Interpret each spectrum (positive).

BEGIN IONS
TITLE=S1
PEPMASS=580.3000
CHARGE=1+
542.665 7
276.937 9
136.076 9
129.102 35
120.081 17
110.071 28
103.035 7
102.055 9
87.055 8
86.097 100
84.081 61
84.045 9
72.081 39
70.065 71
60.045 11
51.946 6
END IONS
Not annotated. Observed at 3.9 min.

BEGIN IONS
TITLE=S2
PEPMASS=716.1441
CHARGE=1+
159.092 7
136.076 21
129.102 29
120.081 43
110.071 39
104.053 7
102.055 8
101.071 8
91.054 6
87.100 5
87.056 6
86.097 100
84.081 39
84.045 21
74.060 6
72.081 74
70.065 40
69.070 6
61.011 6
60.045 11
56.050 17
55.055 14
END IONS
No annotation. Observed at 4.6 min.

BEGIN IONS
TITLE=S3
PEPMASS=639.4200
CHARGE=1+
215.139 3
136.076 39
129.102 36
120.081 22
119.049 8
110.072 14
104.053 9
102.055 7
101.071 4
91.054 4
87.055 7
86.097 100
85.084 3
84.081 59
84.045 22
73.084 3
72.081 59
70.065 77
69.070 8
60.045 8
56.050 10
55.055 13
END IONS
Formula candidates: C34H59N2O9+, score 0.16. Observed at 4.4 min.

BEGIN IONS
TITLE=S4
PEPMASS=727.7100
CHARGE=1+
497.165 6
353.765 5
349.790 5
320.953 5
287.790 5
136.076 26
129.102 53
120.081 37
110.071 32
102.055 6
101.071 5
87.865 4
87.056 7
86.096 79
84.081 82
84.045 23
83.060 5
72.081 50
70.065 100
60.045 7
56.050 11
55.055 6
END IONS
Formula candidates: C48H91N2O2+, score 0.12. Observed at 4.1 min.

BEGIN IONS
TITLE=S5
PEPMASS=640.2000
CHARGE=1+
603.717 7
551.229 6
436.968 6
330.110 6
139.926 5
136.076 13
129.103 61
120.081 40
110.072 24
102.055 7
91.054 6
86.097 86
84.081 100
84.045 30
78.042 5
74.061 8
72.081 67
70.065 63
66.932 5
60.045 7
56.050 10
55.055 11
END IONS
Unknown. Observed at 4.2 min.

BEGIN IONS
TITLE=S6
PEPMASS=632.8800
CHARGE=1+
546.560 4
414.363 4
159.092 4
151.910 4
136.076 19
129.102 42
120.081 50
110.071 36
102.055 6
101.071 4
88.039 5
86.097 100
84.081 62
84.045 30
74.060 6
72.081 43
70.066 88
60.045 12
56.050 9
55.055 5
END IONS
Unassigned. Observed at 3.9 min.

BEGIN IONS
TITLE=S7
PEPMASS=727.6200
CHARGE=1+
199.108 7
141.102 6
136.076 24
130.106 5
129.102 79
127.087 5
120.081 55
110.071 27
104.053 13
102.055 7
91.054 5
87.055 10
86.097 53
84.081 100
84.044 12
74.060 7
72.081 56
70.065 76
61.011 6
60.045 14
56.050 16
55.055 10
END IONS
Not annotated. Observed at 4.3 min.

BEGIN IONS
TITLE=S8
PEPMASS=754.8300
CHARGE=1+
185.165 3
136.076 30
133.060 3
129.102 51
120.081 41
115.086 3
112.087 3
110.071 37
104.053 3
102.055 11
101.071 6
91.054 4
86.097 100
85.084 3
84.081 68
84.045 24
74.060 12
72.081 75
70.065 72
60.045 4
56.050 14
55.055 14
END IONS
No annotation. Observed at 4.3 min.

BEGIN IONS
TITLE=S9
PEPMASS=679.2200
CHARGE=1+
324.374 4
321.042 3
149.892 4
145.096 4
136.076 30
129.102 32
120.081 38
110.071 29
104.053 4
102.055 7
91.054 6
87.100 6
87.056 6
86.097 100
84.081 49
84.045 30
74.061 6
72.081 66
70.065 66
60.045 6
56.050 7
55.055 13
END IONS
Formula candidates: C27H39N2O18+, score 0.25. Observed at 4.5 min.

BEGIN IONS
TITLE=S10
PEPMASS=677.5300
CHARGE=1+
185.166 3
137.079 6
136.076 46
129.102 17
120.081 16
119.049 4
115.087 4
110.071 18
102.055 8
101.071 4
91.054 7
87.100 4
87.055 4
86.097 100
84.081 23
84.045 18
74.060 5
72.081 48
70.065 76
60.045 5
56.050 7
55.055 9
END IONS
Unknown. Observed at 4.4 min.

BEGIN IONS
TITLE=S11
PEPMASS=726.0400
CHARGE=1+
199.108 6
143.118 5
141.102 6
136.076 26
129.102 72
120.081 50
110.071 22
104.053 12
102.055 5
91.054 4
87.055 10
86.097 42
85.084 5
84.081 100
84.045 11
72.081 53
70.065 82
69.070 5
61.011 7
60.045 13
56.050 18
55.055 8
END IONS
No annotation. Observed at 4.2 min.

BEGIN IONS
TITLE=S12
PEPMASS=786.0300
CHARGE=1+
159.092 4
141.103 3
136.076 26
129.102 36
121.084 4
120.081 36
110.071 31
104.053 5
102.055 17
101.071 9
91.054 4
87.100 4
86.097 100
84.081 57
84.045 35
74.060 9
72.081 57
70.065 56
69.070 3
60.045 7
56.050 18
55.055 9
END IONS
Unassigned. Observed at 4.6 min.

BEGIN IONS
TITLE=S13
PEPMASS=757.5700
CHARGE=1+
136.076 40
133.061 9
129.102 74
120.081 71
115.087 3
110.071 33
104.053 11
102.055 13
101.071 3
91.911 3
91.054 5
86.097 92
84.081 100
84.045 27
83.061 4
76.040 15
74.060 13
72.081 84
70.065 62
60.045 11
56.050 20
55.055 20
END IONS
Not annotated. Observed at 4.3 min.

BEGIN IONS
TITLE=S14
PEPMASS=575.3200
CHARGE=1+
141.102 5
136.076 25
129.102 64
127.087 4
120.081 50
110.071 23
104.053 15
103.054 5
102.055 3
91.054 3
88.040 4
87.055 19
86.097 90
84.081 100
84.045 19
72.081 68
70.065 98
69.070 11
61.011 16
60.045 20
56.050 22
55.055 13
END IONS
Formula candidates: C24H51N2O11S+, score 0.19. Observed at 4.3 min.

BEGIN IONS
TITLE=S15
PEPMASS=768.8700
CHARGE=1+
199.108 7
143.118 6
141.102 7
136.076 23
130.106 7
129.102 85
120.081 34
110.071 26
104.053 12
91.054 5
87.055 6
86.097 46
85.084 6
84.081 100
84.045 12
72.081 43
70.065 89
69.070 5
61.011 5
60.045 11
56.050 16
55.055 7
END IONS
Unknown. Observed at 4.2 min.

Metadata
MS platform: Q Exactive
Sample: run type: blank
Project: ABX 3D Mouse Plates 22-28
Accession: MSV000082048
